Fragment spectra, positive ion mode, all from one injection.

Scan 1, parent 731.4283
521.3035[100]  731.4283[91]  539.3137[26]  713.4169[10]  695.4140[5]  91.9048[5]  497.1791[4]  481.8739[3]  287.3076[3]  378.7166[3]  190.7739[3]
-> Precursor loses H2O to 713.4169. Ranked ion formulas (unconfirmed): C41H64O9P+ (score 0.57, explains 65%). Top candidate: [M+H]+ of C41H63O9P. If C41H64O9P+: main product ions: 713.4169 C41H62O8P+, 539.3137 C29H48O7P+, 521.3035 C29H46O6P+. RT 635 s.

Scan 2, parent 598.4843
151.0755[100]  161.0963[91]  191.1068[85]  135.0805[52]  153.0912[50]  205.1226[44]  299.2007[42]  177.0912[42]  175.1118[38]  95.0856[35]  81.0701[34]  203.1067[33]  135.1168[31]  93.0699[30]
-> Tentative composition C38H64NO4+. RT 641 s.
Peak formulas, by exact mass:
- 81.0701: C6H9+
- 93.0699: C7H9+
- 95.0856: C7H11+
- 135.0805: C9H11O+
- 135.1168: C10H15+
- 151.0755: C9H11O2+
- 153.0912: C9H13O2+
- 161.0963: C11H13O+
- 175.1118: C12H15O+
- 177.0912: C11H13O2+
- 191.1068: C12H15O2+
- 203.1067: C13H15O2+
- 205.1226: C13H17O2+
- 299.2007: C20H27O2+

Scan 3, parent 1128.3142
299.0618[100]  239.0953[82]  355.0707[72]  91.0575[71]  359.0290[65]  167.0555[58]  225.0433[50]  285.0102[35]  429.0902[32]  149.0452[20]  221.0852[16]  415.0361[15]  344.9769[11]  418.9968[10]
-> Reads as siloxane background ion. RT 641 s.

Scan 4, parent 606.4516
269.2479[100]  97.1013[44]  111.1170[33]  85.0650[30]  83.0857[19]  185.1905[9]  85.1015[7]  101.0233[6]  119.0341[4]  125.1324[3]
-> By mass alone: 111.1170 C8H15+, 101.0233 C4H5O3+, 97.1013 C7H13+, 85.1015 C6H13+, 85.0650 C5H9O+, 83.0857 C6H11+. Ranked ion formulas (unconfirmed): C32H65NO7P+ (score 0.43, explains 87%); C39H60NO4+ (score 0.32, explains 82%). RT 649 s.

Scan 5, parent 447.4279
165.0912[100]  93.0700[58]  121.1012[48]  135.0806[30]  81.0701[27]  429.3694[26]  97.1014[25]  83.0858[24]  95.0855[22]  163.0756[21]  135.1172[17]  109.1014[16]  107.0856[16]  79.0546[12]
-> By mass alone: 135.1172 C10H15+, 135.0806 C9H11O+, 121.1012 C9H13+, 109.1014 C8H13+, 107.0856 C8H11+, 97.1014 C7H13+, 95.0855 C7H11+, 93.0700 C7H9+, 83.0858 C6H11+, 81.0701 C6H9+, 79.0546 C6H7+. RT 649 s.

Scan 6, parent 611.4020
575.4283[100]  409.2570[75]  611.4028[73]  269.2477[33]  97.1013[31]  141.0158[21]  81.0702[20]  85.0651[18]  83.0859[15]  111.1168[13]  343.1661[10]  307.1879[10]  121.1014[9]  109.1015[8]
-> By mass alone: 121.1014 C9H13+, 111.1168 C8H15+, 109.1015 C8H13+, 97.1013 C7H13+, 85.0651 C5H9O+, 83.0859 C6H11+, 81.0702 C6H9+. RT 649 s.

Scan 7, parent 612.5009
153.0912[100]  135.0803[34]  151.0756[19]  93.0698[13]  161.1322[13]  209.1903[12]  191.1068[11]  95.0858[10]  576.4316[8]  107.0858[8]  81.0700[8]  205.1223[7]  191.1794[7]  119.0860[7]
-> Ranked ion formulas (unconfirmed): C39H66NO4+ (score 0.50, explains 96%). Top candidate: [M+NH4]+ of C39H62O4. If C39H66NO4+: fragment formulas: 209.1903 C14H25O+, 205.1223 C13H17O2+, 191.1794 C14H23+, 191.1068 C12H15O2+, 161.1322 C12H17+, 153.0912 C9H13O2+, 151.0756 C9H11O2+, 135.0803 C9H11O+, 119.0860 C9H11+, 107.0858 C8H11+, 95.0858 C7H11+, 93.0698 C7H9+, 81.0700 C6H9+. RT 650 s.

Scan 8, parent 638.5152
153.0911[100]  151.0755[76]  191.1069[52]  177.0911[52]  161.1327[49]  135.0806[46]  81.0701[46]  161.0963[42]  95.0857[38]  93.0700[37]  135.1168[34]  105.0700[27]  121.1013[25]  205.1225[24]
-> Tentative composition C41H68NO4+. RT 651 s.
Peak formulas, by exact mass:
- 81.0701: C6H9+
- 93.0700: C7H9+
- 95.0857: C7H11+
- 105.0700: C8H9+
- 121.1013: C9H13+
- 135.0806: C9H11O+
- 135.1168: C10H15+
- 151.0755: C9H11O2+
- 153.0911: C9H13O2+
- 161.0963: C11H13O+
- 161.1327: C12H17+
- 177.0911: C11H13O2+
- 191.1069: C12H15O2+
- 205.1225: C13H17O2+

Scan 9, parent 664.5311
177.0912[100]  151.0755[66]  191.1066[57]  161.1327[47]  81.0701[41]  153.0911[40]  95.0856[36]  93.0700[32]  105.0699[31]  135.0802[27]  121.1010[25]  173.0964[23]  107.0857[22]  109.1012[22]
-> Ranked ion formulas (unconfirmed): C43H70NO4+ (score 0.75, explains 100%). If C43H70NO4+: peaks explained: 191.1066 C12H15O2+, 177.0912 C11H13O2+, 173.0964 C12H13O+, 161.1327 C12H17+, 153.0911 C9H13O2+, 151.0755 C9H11O2+, 135.0802 C9H11O+, 121.1010 C9H13+, 109.1012 C8H13+, 107.0857 C8H11+, 105.0699 C8H9+, 95.0856 C7H11+, 93.0700 C7H9+, 81.0701 C6H9+. RT 653 s.

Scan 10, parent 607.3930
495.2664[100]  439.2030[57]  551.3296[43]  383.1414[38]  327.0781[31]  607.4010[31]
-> Likely formula C38H55O4P ([M+H]+, ion C38H56O4P+). RT 654 s.
Ranked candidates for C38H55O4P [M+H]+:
- CC(C)(C)c1ccc(OP(=O)(Oc2ccc(C(C)(C)C)cc2C(C)(C)C)Oc2ccc(C(C)(C)C)cc2C(C)(C)C)cc1 (in silico) 16%
- (2-tert-butylphenyl) bis(2,4-ditert-butylphenyl) phosphate, CC(C)(C)c1ccc(OP(=O)(Oc2ccccc2C(C)(C)C)Oc2ccc(C(C)(C)C)cc2C(C)(C)C)c(C(C)(C)C)c1 4%
- something else 80%
Peak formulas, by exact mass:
- 327.0781: C18H16O4P+
- 383.1414: C22H24O4P+
- 439.2030: C26H32O4P+
- 495.2664: C30H40O4P+
- 551.3296: C34H48O4P+

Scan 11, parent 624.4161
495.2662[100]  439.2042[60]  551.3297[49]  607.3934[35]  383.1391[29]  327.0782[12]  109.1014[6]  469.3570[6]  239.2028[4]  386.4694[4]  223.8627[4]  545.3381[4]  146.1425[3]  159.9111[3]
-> Tentative composition C38H59NO4P+. RT 655 s.
Ranked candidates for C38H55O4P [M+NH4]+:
- CC(C)(C)c1ccc(OP(=O)(Oc2ccc(C(C)(C)C)cc2C(C)(C)C)Oc2ccc(C(C)(C)C)cc2C(C)(C)C)cc1 (in silico) 15%
- something else 85%
Peak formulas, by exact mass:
- 109.1014: C8H13+
- 327.0782: C18H16O4P+
- 439.2042: C26H32O4P+
- 495.2662: C30H40O4P+
- 551.3297: C34H48O4P+
- 607.3934: C38H56O4P+

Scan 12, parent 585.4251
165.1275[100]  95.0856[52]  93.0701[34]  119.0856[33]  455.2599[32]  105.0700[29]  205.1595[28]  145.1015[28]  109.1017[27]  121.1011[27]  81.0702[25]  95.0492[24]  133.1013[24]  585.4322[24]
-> By mass alone: 165.1275 C11H17O+, 145.1015 C11H13+, 133.1013 C10H13+, 121.1011 C9H13+, 119.0856 C9H11+, 109.1017 C8H13+, 105.0700 C8H9+, 95.0856 C7H11+, 95.0492 C6H7O+, 93.0701 C7H9+, 81.0702 C6H9+. RT 655 s.

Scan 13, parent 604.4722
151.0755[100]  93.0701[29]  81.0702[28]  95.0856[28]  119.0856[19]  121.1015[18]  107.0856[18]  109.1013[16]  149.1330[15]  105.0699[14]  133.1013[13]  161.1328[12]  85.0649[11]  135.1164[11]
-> Ranked ion formulas (unconfirmed): C40H62NO3+ (score 0.55, explains 100%). If C40H62NO3+: peaks explained: 161.1328 C12H17+, 151.0755 C9H11O2+, 149.1330 C11H17+, 135.1164 C10H15+, 133.1013 C10H13+, 121.1015 C9H13+, 119.0856 C9H11+, 109.1013 C8H13+, 107.0856 C8H11+, 105.0699 C8H9+, 95.0856 C7H11+, 93.0701 C7H9+, 85.0649 C5H9O+, 81.0702 C6H9+. RT 656 s.

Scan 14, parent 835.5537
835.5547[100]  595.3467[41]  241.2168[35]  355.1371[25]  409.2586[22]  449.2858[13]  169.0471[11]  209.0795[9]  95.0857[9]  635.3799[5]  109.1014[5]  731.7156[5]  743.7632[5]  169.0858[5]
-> By mass alone: 109.1014 C8H13+, 95.0857 C7H11+. RT 661 s.

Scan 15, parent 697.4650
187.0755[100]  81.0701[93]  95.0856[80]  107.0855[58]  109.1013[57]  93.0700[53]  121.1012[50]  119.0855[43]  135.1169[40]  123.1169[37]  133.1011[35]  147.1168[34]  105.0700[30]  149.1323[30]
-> By mass alone: 149.1323 C11H17+, 147.1168 C11H15+, 135.1169 C10H15+, 133.1011 C10H13+, 123.1169 C9H15+, 121.1012 C9H13+, 119.0855 C9H11+, 109.1013 C8H13+, 107.0855 C8H11+, 105.0700 C8H9+, 95.0856 C7H11+, 93.0700 C7H9+, 81.0701 C6H9+. Ranked ion formulas (unconfirmed): C37H65N2O10+ (score 0.29, explains 100%). RT 663 s.

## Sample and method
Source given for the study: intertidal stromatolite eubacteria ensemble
Mass spectrometer: Q Exactive
Preparation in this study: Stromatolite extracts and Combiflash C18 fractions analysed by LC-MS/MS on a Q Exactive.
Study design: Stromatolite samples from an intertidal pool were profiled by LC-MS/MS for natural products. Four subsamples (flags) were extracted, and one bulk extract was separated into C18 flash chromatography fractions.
Sample: setting: intertidal pool
Project: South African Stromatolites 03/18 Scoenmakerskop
